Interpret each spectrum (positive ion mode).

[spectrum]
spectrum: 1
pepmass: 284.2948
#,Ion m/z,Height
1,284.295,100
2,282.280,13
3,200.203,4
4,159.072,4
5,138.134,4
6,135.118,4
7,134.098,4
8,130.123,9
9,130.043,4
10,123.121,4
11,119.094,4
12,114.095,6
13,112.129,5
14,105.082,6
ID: Tentative composition C18H38NO+. tR 7.8 min.

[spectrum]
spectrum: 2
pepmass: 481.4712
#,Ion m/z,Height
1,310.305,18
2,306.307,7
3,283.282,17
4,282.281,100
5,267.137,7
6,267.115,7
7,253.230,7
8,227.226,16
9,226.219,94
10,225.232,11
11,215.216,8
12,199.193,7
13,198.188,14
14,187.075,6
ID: Candidate ion formulas, none certain: C30H61N2O2+, score 0.52. If right, neutral C30H60N2O2, [M+H]+. If C30H61N2O2+: fragments: 282.281 C18H36NO+, 253.230 C15H29N2O+, 226.219 C14H28NO+. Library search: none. tR 9.1 min.

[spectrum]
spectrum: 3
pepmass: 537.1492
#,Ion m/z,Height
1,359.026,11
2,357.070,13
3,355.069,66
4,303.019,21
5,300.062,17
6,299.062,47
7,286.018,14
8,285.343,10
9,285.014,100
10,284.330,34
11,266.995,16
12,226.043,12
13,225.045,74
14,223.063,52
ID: Likely siloxane background ion. tR 7.7 min.

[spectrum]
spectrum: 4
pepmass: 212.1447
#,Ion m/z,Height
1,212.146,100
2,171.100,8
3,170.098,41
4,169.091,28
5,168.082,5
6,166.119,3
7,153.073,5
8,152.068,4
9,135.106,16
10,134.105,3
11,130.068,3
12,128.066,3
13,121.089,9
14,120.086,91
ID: Neutral losses: C3H6 to 170.098. By mass alone: 170.098 C12H12N+. No formula scored well. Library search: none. tR 6.5 min.

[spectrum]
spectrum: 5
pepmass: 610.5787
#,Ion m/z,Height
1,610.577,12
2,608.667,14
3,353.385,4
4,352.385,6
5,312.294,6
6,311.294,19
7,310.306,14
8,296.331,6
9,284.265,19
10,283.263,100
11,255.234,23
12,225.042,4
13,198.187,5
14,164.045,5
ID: Tentative composition C38H76NO4+. tR 7.8 min.
Candidates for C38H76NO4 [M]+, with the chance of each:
  bis(2-hexadecanoyloxyethyl)-dimethylazanium, CCCCCCCCCCCCCCCC(=O)OCC[N+](C)(C)CCOC(=O)CCCCCCCCCCCCCCC: 0.36
  none of these: 0.64
Peak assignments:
  m/z 610.577 C38H76NO4+ (precursor)
  m/z 312.294 C19H38NO2+
  m/z 311.294 C20H39O2+
  m/z 296.331 C20H42N+
  m/z 283.263 C18H35O2+
  m/z 255.234 C16H31O2+
  m/z 198.187 C12H24NO+

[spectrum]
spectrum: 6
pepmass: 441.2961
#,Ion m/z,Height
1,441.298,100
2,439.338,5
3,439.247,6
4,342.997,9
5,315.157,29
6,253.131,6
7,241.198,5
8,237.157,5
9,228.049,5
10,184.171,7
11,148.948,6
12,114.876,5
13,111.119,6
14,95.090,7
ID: Tentative composition C26H42NaO4+. tR 8.7 min.

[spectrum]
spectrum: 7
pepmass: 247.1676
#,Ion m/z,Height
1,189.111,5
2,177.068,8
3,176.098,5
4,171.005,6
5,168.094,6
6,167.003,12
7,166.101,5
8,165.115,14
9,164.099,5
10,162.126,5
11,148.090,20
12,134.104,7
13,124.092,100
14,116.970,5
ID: Tentative composition C12H19N6+. A better scan would help confirm this. Much of the strong signal is not assigned to this ion. tR 7.4 min.

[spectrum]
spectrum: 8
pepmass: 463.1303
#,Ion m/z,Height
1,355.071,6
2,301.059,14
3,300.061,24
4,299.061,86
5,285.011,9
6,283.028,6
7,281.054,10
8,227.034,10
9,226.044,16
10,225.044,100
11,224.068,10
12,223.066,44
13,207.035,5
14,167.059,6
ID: No formula scored well. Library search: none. tR 7.1 min.

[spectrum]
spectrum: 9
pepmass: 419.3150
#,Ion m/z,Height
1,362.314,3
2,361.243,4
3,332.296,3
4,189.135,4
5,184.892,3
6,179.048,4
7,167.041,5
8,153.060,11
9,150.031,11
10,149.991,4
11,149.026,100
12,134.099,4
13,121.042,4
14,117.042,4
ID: Tentative composition C26H43O4+. Much of the strong signal is not assigned to this ion. tR 8.7 min.

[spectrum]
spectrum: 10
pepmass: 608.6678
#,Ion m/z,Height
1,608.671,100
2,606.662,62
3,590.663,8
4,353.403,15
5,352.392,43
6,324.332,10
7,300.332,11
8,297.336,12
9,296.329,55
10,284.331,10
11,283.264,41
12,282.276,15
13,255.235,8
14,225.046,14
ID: Tentative composition C41H86NO+. tR 8.9 min.

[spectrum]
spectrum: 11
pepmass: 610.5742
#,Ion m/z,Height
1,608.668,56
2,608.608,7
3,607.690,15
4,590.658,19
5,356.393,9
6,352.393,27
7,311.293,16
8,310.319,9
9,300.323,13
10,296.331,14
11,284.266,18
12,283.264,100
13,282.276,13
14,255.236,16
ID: Tentative composition C38H76NO4+. tR 8.5 min.

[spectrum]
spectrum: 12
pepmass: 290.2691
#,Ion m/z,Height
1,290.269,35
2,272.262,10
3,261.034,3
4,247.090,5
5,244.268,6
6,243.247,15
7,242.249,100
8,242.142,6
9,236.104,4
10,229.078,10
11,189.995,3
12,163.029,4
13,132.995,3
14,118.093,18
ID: Ion C16H36NO3+, likely [M+H]+ of C16H35NO3; structure open. tR 5.0 min.
Peak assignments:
  m/z 290.269 C16H36NO3+ (precursor)
  m/z 272.262 C16H34NO2+ (loss of H2O)
  m/z 242.249 C15H32NO+ (loss of CH4O2)

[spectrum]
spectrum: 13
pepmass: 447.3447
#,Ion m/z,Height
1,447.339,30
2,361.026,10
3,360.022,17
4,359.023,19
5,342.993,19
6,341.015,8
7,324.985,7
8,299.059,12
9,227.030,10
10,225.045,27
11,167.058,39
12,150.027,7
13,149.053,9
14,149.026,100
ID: Tentative composition C28H47O4+. Much of the strong signal is not assigned to this ion. tR 9.1 min.

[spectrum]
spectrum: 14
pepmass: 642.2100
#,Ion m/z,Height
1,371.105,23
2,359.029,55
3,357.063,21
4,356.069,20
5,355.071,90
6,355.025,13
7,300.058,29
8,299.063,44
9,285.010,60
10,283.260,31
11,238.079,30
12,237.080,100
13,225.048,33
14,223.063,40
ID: Likely siloxane background ion. tR 8.9 min.

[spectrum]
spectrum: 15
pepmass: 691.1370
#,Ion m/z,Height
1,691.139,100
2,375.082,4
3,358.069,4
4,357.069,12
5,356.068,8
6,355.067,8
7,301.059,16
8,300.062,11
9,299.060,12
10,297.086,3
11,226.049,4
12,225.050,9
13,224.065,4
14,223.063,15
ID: No formula scored well. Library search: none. tR 9.2 min.

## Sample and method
Instrument: impact
Run type: blank
Data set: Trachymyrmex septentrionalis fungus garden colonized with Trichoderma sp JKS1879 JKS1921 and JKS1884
Keywords: Fungus garden, Trichoderma
Accession: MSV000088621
